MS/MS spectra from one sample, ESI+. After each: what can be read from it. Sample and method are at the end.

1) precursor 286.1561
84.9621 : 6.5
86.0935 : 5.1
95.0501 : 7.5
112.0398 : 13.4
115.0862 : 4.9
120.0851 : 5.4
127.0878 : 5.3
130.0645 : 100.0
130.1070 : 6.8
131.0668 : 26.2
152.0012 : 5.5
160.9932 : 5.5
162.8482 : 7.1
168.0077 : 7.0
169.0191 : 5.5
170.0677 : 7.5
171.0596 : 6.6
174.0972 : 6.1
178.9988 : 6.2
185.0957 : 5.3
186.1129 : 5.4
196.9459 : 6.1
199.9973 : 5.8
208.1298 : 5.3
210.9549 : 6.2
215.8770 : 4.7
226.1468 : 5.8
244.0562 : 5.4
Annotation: Likely formula C16H19N3O2 ([M+H]+, ion C16H20N3O2+). This scan alone may not settle the call. RT 178 s.
Fragment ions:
  185.0957 = C13H13O+
  130.0645 = C9H8N+
  115.0862 = C5H11N2O+
  112.0398 = C5H6NO2+

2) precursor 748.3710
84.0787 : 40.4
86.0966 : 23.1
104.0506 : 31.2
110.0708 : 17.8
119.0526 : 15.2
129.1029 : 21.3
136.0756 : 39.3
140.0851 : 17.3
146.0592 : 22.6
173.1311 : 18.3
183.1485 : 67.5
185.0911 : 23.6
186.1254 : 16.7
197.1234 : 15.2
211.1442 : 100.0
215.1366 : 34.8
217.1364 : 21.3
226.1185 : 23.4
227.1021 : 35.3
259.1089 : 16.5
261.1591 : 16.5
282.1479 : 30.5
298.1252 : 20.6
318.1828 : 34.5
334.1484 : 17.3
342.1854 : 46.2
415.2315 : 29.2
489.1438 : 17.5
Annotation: Tentative composition C35H54N7O9S+. This scan alone may not settle the call. RT 180 s.
Fragment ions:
  261.1591 = C15H21N2O2+
  227.1021 = C10H15N2O4+
  226.1185 = C10H16N3O3+
  217.1364 = C10H21N2OS+
  211.1442 = C11H19N2O2+
  197.1234 = C5H17N4O4+
  185.0911 = C8H13N2O3+
  183.1485 = C10H19N2O+
  173.1311 = C13H17+
  146.0592 = C9H8NO+
  136.0756 = C8H10NO+
  119.0526 = C5H11OS+
  110.0708 = C5H8N3+
  86.0966 = C5H12N+
Structure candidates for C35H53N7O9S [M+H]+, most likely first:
  CSCCC(NC(=O)C(NC(=O)C(N)C(C)O)C(C)O)C(=O)N1CCCC1C(=O)NC(CC(C)C)C(=O)NC(Cc1c[nH]c2ccccc12)C(=O)O: 0.16
  none of these: 0.84

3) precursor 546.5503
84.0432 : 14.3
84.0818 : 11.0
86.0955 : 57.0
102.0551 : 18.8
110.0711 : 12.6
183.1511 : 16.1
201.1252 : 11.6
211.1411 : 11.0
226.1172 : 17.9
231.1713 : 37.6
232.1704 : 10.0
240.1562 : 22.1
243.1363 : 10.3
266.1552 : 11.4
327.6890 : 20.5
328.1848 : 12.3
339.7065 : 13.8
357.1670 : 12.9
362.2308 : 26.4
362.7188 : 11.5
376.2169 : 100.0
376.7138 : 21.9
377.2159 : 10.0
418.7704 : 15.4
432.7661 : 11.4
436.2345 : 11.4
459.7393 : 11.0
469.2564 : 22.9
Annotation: Fragments with one fitting formula: 110.0711 C5H8N3+, 102.0551 C4H8NO2+, 86.0955 C5H12N+. Commonly read as 86.0955 (leucine or isoleucine immonium), though other structures fit. Formula: undetermined. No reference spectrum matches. RT 181 s.

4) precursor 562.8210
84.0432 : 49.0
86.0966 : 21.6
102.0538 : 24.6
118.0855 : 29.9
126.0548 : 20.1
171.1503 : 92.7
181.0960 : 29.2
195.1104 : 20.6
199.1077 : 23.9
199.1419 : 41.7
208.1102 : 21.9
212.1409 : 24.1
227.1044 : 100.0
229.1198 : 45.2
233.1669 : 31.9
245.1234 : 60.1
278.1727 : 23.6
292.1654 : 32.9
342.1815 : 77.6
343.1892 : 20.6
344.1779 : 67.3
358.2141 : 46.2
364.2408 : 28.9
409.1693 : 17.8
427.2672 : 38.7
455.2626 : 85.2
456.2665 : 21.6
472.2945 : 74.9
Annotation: Fragments with one fitting formula: 126.0548 C6H8NO2+, 118.0855 C5H12NO2+, 86.0966 C5H12N+. Commonly read as 86.0966 (leucine or isoleucine immonium), though other structures fit. Formula: undetermined. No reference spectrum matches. RT 185 s.

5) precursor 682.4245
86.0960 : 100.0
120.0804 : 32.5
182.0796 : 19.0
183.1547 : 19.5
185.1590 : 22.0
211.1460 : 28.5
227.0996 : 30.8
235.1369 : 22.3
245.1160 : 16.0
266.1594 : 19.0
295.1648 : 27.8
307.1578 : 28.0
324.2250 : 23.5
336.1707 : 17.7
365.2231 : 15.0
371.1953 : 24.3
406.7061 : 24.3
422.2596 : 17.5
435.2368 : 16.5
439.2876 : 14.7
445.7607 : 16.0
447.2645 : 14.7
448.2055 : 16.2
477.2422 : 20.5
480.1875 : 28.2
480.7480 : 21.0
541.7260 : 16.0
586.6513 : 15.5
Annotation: Fragments with one fitting formula: 120.0804 C8H10N+, 86.0960 C5H12N+. Commonly read as 120.0804 (phenylalanine immonium), 86.0960 (leucine or isoleucine immonium), though other structures fit. Formula: undetermined. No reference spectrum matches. RT 194 s.

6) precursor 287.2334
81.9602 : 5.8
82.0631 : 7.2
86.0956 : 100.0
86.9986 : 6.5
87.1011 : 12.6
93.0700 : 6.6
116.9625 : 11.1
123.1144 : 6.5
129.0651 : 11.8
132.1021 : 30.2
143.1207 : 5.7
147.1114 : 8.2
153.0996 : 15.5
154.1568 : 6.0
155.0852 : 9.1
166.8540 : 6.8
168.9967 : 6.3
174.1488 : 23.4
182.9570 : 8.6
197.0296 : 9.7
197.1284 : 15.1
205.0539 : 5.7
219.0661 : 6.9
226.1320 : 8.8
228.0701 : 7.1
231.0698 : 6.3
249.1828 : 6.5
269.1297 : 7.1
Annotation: Tentative composition C15H31N2O3+. Likely class: Carboxylic acids and derivatives. RT 196 s.
Fragment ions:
  174.1488 = C9H20NO2+
  155.0852 = C12H11+
  147.1114 = C6H15N2O2+
  132.1021 = C6H14NO2+
  129.0651 = C5H9N2O2+
  93.0700 = C7H9+
  86.0956 = C5H12N+
Structure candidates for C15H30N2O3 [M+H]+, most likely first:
  4-methyl-2-(octan-2-ylcarbamoylamino)pentanoic acid, CCCCCCC(C)NC(=O)NC(CC(C)C)C(=O)O: 0.08
  CCC(C)C(NC(=O)NC(C)CCCC(C)C)C(=O)O: 0.07
  4-methyl-2-(octylcarbamoylamino)pentanoic acid, CCCCCCCCNC(=O)NC(CC(C)C)C(=O)O: 0.06
  none of these: 0.79

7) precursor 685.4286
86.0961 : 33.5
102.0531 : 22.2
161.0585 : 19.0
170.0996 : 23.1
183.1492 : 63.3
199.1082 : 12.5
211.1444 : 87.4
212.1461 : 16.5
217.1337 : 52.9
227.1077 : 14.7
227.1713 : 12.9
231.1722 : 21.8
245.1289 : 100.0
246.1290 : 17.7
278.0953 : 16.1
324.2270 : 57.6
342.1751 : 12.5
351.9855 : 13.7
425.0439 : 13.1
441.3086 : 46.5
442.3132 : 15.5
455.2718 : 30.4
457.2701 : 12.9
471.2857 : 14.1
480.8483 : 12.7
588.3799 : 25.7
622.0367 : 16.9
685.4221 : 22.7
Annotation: Tentative composition C36H57N6O7+. RT 198 s.
Fragment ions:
  685.4221 = C36H57N6O7+ (precursor)
  471.2857 = C27H39N2O5+
  457.2701 = C26H37N2O5+
  441.3086 = C27H41N2O3+
  342.1751 = C14H24N5O5+
  324.2270 = C17H30N3O3+
  278.0953 = C21H12N+
  231.1722 = C14H21N3+•
  217.1337 = C13H17N2O+
  183.1492 = C10H19N2O+
  161.0585 = C10H9O2+
  86.0961 = C5H12N+
Structure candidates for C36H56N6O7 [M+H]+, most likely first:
  CCC(C)C(NC(=O)C(NC(=O)C1CCCN1C(=O)C(Cc1ccccc1)NC(=O)C1CCCN1)C(C)CC)C(=O)NC(C(=O)O)C(C)C: 0.15
  CCC(C)C(N)C(=O)N1CCCC1C(=O)NC(Cc1ccccc1)C(=O)N1CCCC1C(=O)NC(CC(C)C)C(=O)NC(C(=O)O)C(C)C (in silico): 0.03
  none of these: 0.82

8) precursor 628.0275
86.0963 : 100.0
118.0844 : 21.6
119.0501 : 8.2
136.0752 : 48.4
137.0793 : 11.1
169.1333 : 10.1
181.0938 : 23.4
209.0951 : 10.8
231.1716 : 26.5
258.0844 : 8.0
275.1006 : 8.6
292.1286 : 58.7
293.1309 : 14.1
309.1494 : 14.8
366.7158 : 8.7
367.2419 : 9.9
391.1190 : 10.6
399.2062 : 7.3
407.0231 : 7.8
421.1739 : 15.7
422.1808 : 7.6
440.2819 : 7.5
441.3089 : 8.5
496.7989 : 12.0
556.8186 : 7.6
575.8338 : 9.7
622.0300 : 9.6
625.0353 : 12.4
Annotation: Fragments with one fitting formula: 169.1333 C9H17N2O+, 136.0752 C8H10NO+, 86.0963 C5H12N+. Commonly read as 136.0752 (tyrosine immonium), 86.0963 (leucine or isoleucine immonium), though other structures fit. Formula: undetermined. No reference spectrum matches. RT 201 s.

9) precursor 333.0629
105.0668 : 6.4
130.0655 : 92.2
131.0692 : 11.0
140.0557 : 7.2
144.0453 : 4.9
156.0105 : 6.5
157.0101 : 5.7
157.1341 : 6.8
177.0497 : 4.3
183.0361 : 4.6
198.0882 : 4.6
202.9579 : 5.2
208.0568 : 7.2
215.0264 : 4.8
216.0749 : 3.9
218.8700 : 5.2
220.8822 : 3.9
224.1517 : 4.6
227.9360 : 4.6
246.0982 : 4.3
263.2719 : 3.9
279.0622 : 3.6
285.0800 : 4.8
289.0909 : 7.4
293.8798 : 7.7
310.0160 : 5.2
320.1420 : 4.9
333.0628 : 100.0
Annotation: [M+Na]+ of C12H14N4O4S; best candidate, uncertain: Sulfadimethoxine, COc1cc(NS(=O)(=O)c2ccc(N)cc2)nc(OC)n1. Another ion of the same compound would help confirm this. RT 204 s.
Fragment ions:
  333.0628 = C12H14N4NaO4S+ (precursor)
  289.0909 = C11H14N4NaO4+ loss of CS
  215.0264 = C11H7N2OS+
  208.0568 = C8H11NNaO4+
  198.0882 = C11H13NNaO+
  183.0361 = C5H8N2NaO4+
  156.0105 = C6H6NO2S+
  130.0655 = C9H8N+

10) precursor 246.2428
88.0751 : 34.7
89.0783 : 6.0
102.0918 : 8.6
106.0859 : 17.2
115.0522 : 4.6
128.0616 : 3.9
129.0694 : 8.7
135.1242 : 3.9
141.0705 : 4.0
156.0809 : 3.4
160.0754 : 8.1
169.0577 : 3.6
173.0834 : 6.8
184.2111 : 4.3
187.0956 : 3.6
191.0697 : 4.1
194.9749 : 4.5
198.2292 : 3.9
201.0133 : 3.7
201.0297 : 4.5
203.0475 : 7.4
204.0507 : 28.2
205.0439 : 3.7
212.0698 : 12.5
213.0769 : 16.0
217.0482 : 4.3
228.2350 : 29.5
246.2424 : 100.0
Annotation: Composition C14H32NO2+; not identified further. RT 218 s.

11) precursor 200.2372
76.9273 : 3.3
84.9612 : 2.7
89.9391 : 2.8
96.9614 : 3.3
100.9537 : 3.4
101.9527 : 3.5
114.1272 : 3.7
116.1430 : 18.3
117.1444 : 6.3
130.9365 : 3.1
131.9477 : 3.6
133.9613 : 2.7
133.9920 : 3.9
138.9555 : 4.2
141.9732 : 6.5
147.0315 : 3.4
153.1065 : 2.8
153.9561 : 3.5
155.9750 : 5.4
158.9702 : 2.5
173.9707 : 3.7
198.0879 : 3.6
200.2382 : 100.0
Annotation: Fragments with one fitting formula: 116.1430 C7H18N+, 114.1272 C7H16N+. Formula: undetermined. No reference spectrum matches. RT 230 s.

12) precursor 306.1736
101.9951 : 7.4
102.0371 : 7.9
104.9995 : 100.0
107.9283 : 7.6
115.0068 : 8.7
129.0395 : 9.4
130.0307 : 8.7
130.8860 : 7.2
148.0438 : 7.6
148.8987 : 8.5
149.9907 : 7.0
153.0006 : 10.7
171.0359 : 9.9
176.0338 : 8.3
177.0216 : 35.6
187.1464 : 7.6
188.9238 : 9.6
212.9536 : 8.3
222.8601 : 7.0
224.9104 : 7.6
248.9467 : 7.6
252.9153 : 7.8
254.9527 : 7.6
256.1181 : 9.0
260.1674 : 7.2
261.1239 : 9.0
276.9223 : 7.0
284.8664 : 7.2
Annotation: Tentative composition C14H28NO4S+. RT 234 s.
Fragment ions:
  260.1674 = C13H26NO2S+ loss of CH2O2
  177.0216 = C6H9O4S+
  153.0006 = C7H5O2S+
  130.0307 = C5H8NOS+
  104.9995 = C3H5O2S+
  102.0371 = C4H8NS+

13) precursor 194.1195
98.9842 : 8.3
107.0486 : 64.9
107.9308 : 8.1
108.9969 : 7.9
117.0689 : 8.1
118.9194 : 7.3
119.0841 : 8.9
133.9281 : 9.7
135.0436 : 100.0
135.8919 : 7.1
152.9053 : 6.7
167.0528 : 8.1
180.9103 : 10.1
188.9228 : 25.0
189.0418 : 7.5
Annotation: Formula: undetermined. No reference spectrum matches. RT 236 s.

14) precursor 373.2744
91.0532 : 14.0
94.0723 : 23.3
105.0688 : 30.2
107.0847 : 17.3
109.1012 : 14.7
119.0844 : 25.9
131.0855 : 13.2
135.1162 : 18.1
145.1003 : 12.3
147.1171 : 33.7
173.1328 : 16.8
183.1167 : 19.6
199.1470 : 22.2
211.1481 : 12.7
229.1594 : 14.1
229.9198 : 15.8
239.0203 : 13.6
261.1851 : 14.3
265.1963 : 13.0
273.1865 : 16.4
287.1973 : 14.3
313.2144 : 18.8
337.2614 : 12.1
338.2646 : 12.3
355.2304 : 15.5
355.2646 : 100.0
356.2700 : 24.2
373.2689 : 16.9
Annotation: Composition C24H37O3+; not identified further. RT 240 s.

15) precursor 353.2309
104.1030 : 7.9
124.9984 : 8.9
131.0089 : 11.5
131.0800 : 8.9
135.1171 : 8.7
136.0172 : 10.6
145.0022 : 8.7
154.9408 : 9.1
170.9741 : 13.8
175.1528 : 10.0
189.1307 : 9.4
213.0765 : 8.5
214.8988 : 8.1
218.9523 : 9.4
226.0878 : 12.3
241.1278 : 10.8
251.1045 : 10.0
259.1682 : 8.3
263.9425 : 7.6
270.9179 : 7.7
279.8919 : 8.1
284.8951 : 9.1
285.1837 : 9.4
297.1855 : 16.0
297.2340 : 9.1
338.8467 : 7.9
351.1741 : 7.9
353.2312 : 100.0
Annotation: Tentative composition C20H33O5+. This scan alone may not settle the call. RT 245 s.

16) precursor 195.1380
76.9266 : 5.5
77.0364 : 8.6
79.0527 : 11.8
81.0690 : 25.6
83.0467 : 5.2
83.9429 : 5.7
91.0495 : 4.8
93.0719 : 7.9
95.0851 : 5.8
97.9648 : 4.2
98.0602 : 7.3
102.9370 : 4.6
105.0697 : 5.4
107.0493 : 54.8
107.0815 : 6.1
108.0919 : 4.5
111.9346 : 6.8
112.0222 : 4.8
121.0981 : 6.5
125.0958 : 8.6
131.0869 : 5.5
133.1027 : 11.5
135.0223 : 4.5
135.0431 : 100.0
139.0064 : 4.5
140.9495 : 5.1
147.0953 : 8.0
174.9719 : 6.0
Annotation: Likely formula C12H18O2 ([M+H]+, ion C12H19O2+). Much of the strong signal is not assigned to this ion. RT 245 s.

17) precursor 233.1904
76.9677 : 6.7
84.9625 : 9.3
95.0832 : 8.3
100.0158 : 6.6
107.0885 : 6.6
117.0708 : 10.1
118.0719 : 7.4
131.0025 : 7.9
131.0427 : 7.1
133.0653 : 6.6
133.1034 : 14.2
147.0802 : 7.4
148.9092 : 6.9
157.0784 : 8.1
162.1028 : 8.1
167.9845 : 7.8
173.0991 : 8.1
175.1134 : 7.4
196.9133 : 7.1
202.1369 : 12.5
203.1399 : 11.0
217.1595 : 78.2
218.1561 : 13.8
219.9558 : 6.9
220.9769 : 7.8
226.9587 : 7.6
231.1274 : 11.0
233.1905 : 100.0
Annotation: Composition C16H25O+; not identified further. This scan alone may not settle the call. RT 246 s.

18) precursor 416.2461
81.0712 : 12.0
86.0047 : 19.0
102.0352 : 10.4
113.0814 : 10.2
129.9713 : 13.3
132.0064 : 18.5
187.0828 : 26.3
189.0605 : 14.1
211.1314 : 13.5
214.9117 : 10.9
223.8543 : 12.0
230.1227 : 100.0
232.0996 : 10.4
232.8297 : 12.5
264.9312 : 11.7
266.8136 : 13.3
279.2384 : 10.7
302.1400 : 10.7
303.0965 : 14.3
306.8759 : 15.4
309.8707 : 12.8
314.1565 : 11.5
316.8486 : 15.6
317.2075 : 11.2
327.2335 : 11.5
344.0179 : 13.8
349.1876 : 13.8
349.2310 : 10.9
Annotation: Fragments with one fitting formula: 113.0814 C4H9N4+. Formula: undetermined. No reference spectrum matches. RT 249 s.

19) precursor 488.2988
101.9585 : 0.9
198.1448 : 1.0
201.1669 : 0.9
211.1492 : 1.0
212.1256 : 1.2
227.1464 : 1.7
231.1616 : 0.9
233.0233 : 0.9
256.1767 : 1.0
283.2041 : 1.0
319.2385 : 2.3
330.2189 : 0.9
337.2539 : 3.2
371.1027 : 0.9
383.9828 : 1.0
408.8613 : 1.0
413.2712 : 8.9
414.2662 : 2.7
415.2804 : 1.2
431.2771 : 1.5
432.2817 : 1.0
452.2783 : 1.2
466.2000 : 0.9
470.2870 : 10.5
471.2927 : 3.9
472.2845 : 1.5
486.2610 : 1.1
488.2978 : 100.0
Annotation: [M+Na]+ of C26H43NO6; a weak lead is glycocholic acid, CC(CCC(=O)NCC(=O)O)C1CCC2C3C(O)CC4CC(O)CCC4(C)C3CC(O)C12C or something close to it. Likely class: Steroids and steroid derivatives. RT 254 s.
Fragment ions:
  488.2978 = C26H43NNaO6+ (precursor)
  470.2870 = C26H41NNaO5+ loss of H2O
  415.2804 = C24H40NaO4+ loss of C2H3NO2
  283.2041 = C20H27O+
  212.1256 = C9H19NNaO3+
  198.1448 = C9H21NNaO2+
Structure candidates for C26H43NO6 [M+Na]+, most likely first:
  CNC(=O)OC1CCC2(C)C(C1)CC(O)C1C2CC(O)C2(C)C(C(C)CCC(=O)O)CCC12: 0.05
  CC(CCC(=O)NCC(=O)O)C1CCC2C3CC(O)C4CC(O)CCC4(C)C3CC(O)C12C: 0.03
  glycocholic acid, CC(CCC(=O)NCC(=O)O)C1CCC2C3C(O)CC4CC(O)CCC4(C)C3CC(O)C12C: 0.03
  none of these: 0.89

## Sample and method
Source given for the study: multiple bacteria species
MS platform: maXis
Sample metadata: strain: Clostridiales sp. OBRC5_5; time: 72 h anaerobic incubation; medium: fecal culture medium with bile salts; extract: methanol; method: polar C18 reverse phase, positive ESI, maXis Q-ToF; material: bacterial culture
Project: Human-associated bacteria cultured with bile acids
